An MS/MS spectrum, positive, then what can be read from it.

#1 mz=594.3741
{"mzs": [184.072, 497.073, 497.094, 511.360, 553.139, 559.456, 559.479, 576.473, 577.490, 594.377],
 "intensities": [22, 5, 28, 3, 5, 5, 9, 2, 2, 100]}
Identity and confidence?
Best ion formula, uncertain: C29H57NO9P+. This scan alone may not settle the call. Retention 117 s.

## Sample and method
Run details: method: reversed-phase LC-MS, positive mode, QTOF; run type: pooled QC
Study: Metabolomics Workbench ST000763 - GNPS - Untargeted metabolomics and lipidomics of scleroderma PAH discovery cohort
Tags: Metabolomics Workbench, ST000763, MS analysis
